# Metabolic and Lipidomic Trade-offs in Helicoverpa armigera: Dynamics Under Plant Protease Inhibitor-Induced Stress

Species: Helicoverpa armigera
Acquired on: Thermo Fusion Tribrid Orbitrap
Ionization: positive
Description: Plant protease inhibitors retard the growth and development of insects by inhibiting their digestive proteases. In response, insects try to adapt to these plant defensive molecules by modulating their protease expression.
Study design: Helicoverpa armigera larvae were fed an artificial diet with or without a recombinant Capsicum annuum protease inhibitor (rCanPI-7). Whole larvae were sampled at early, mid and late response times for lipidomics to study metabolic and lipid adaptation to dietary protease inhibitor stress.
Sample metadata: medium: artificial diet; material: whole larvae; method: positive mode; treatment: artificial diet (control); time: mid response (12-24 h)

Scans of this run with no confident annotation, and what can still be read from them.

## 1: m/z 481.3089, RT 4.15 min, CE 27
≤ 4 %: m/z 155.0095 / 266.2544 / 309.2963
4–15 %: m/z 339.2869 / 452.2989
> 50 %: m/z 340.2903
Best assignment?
The ion is C23H47NO7P+. The selected precursor is its M+1 isotope peak.

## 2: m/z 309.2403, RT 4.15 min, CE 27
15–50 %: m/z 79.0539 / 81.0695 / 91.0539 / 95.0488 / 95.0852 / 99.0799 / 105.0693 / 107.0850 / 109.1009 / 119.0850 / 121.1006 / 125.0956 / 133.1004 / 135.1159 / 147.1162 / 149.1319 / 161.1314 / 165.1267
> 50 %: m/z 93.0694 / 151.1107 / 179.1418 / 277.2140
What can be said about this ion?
Likely the lipid FA 18:3;O methyl ester (C19H32O3, [M+H]+). Confidence 0.73.
Peak assignments: 277.2140: C18H29O2+ loss of CH4O; 179.1418: C12H19O+; 165.1267: C11H17O+; 161.1314: C12H17+; 151.1107: C10H15O+; 149.1319: C11H17+; 147.1162: C11H15+; 135.1159: C10H15+; 133.1004: C10H13+; 125.0956: C8H13O+; 121.1006: C9H13+; 119.0850: C9H11+; 109.1009: C8H13+; 107.0850: C8H11+; 105.0693: C8H9+; 99.0799: C6H11O+; 95.0852: C7H11+; 95.0488: C6H7O+; 93.0694: C7H9+; 91.0539: C7H7+; 81.0695: C6H9+; 79.0539: C6H7+

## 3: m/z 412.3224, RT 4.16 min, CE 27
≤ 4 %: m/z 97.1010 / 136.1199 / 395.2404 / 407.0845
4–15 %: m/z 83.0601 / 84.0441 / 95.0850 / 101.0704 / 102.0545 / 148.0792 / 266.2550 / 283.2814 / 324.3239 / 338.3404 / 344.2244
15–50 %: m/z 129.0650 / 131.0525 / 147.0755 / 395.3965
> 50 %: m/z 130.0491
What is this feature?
The ion is C27H42NO2+. May be an in-source fragment. Some main peaks are unassigned, so the spectrum may be mixed.

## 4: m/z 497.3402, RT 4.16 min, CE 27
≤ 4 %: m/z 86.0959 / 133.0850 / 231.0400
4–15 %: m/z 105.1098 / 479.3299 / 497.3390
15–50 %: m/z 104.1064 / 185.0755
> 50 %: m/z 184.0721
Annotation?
Best ion formula, uncertain: C24H51NO7P+. Class: Glycerophospholipids. The selected precursor is its M+1 isotope peak. Confidence 0.87.

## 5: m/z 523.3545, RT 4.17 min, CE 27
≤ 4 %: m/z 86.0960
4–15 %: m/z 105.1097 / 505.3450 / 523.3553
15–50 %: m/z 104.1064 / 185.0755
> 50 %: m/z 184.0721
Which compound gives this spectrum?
Best ion formula, uncertain: C26H53NO7P+. Class: Glycerophospholipids. The selected precursor is its M+1 isotope peak. Confidence 0.89.

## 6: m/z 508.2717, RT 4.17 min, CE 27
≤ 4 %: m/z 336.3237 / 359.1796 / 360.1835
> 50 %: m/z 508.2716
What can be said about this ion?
Best ion formula, uncertain: C29H40NaO6+. The selected precursor is its M+1 isotope peak. Confidence 0.61.

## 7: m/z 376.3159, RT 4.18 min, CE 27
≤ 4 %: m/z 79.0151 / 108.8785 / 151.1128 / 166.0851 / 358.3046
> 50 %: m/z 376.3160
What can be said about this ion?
Best ion formula, uncertain: C22H43NNaO2+. This ion alone may not settle the call.

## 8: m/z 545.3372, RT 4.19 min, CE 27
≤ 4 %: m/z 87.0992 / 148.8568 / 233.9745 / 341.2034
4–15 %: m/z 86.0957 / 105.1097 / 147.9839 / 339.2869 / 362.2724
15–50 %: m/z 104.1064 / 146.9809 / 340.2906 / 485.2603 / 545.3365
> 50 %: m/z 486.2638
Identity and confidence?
The ion is C26H52NNaO7P+. The selected precursor is its M+1 isotope peak.

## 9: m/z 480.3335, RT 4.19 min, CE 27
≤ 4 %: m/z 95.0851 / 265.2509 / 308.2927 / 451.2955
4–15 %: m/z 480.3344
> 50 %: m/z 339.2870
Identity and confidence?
Ranked ion formulas (unconfirmed): C27H46NO6+ 0.52. The first would be C27H45NO6 as [M+H]+. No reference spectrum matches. The spectrum may be mixed.

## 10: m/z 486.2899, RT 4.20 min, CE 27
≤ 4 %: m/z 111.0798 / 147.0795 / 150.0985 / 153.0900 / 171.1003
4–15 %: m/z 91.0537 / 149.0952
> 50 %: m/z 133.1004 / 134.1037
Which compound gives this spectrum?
[M+H]+ of C29H40O6; best candidate, uncertain: CCCc1ccc(C2OC(C(O)CO)C3OC(c4ccc(CCC)cc4)OC(CCC)C3O2)cc1. The selected precursor is its M+1 isotope peak. Confidence 0.58.

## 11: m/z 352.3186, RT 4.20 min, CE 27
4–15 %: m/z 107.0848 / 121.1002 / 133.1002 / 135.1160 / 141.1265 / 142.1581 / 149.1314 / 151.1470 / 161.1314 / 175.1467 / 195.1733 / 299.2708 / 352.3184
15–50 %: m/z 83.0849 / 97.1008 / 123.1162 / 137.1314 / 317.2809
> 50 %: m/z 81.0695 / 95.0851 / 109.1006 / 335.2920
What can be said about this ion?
Likely formula C22H38O2 ([M+NH4]+, ion C22H42NO2+). Class: Fatty Acyls. Confidence 0.89.
Peak assignments: 352.3184: C22H42NO2+ (precursor); 335.2920: C22H39O2+ loss of NH3; 317.2809: C22H37O+ loss of H2O + NH3; 299.2708: C22H35+ loss of 2 H2O + NH3; 195.1733: C13H23O+; 175.1467: C13H19+; 161.1314: C12H17+; 151.1470: C11H19+; 149.1314: C11H17+; 141.1265: C9H17O+; 137.1314: C10H17+; 135.1160: C10H15+; 133.1002: C10H13+; 123.1162: C9H15+; 121.1002: C9H13+; 109.1006: C8H13+; 107.0848: C8H11+; 97.1008: C7H13+; 95.0851: C7H11+; 83.0849: C6H11+; 81.0695: C6H9+

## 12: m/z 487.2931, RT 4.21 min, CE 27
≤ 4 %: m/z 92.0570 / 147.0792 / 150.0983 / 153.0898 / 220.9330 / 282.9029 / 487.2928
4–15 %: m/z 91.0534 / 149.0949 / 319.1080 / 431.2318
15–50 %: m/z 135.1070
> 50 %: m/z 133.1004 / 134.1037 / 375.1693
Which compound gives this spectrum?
Small ions: 133.1004 C10H13+, 91.0534 C7H7+. Formula: undetermined. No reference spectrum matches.

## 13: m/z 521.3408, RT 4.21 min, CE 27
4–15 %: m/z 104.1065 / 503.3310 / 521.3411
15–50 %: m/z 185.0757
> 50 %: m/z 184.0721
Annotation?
Tentatively the lipid LPC 18:2 (C26H50NO7P, [M+H]+). The selected precursor is its M+1 isotope peak. Confidence 0.52.

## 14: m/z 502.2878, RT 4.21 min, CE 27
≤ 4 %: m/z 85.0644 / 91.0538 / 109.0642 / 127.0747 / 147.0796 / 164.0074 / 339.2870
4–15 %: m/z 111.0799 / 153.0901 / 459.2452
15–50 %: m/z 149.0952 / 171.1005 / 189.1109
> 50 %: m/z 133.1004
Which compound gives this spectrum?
Likely formula C23H46NO7P ([M+Na]+, ion C23H46NNaO7P+). Class: Glycerophospholipids. This scan alone may not settle the call. Confidence 0.92. The spectrum may be mixed.
Peak assignments: 459.2452: C21H41NaO7P+ loss of C2H5N; 189.1109: C9H17O4+; 171.1005: C9H15O3+; 153.0901: C9H13O2+; 149.0952: C10H13O+; 133.1004: C10H13+; 111.0799: C7H11O+

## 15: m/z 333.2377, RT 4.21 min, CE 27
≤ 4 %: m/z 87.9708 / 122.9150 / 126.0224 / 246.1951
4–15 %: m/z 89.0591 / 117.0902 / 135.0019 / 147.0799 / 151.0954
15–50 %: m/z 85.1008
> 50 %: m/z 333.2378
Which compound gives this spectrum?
Best ion formula, uncertain: C19H34NaO3+. This ion alone may not settle the call. Confidence 0.61.
Peak assignments: 333.2378: C19H34NaO3+ (precursor); 147.0799: C10H11O+; 117.0902: C6H13O2+; 85.1008: C6H13+

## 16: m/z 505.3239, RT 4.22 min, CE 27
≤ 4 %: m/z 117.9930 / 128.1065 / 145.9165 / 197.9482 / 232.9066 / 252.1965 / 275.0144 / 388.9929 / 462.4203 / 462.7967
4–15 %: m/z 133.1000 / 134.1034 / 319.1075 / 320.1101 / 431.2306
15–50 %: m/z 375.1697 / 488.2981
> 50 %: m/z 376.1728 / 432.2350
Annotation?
Best ion formula, uncertain: C29H47NO4P+. The selected precursor is its M+1 isotope peak.

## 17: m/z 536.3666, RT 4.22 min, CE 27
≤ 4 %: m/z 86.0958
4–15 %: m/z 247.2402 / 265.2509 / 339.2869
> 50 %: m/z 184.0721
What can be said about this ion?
Likely formula C27H54NO7P ([M+H]+, ion C27H55NO7P+). Class: Glycerophospholipids. Confidence 0.95.
Peak assignments: 339.2869: C21H39O3+; 265.2509: C18H33O+; 247.2402: C18H31+; 184.0721: C5H15NO4P+

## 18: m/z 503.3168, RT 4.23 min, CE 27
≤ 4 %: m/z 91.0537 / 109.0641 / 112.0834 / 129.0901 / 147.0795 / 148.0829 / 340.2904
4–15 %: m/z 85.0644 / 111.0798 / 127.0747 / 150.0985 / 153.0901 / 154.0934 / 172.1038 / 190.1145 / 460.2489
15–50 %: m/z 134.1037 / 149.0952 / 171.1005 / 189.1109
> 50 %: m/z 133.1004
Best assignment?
[M+NH4]+ of C29H40O6, probably CCCc1ccc(C2OC(C(O)CO)C3OC(c4ccc(CCC)cc4)OC(CCC)C3O2)cc1. Class: Benzene and substituted derivatives. The selected precursor is its M+1 isotope peak. Confidence 0.75.

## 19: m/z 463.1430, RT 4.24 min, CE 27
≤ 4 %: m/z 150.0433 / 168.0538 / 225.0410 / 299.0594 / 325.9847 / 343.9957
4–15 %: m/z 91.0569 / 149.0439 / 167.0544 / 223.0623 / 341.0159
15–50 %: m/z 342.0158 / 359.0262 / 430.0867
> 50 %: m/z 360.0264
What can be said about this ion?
Reads as siloxane background ion. This scan alone may not settle the call. Confidence 0.91.

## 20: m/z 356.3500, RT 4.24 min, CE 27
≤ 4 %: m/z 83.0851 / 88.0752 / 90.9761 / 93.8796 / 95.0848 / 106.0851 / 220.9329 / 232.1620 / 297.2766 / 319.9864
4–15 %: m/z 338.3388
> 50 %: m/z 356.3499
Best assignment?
Best ion formula, uncertain: C22H46NO2+. Confidence 0.87.
Peak assignments: 356.3499: C22H46NO2+ (precursor); 338.3388: C22H44NO+ loss of H2O; 297.2766: C19H37O2+ loss of C3H9N; 95.0848: C7H11+; 83.0851: C6H11+

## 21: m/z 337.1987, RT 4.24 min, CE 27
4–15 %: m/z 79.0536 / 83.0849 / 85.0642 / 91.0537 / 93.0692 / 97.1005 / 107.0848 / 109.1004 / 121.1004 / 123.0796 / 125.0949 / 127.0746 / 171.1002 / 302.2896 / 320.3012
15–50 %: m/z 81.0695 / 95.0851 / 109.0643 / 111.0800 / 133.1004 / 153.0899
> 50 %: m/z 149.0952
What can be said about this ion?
Best ion formula, uncertain: C19H29O5+. May be an in-source fragment. Confidence 0.89.
Peak assignments: 171.1002: C9H15O3+; 153.0899: C9H13O2+; 149.0952: C10H13O+; 133.1004: C10H13+; 127.0746: C7H11O2+; 125.0949: C8H13O+; 123.0796: C8H11O+; 121.1004: C9H13+; 111.0800: C7H11O+; 109.1004: C8H13+; 109.0643: C7H9O+; 107.0848: C8H11+; 97.1005: C7H13+; 95.0851: C7H11+; 93.0692: C7H9+; 91.0537: C7H7+; 85.0642: C5H9O+; 83.0849: C6H11+; 81.0695: C6H9+; 79.0536: C6H7+

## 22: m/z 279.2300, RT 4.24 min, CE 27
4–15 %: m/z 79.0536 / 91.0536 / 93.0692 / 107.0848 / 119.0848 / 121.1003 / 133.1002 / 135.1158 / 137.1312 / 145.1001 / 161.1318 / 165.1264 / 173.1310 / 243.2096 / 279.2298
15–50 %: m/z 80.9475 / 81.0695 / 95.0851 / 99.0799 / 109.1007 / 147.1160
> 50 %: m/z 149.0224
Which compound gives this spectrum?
The ion is C18H31O2+. Class: Fatty Acyls. Confidence 1.00.
Peak assignments: 279.2298: C18H31O2+ (precursor); 243.2096: C18H27+ loss of 2 H2O; 165.1264: C11H17O+; 161.1318: C12H17+; 147.1160: C11H15+; 145.1001: C11H13+; 137.1312: C10H17+; 135.1158: C10H15+; 133.1002: C10H13+; 121.1003: C9H13+; 119.0848: C9H11+; 109.1007: C8H13+; 107.0848: C8H11+; 99.0799: C6H11O+; 95.0851: C7H11+; 93.0692: C7H9+; 91.0536: C7H7+; 81.0695: C6H9+; 79.0536: C6H7+
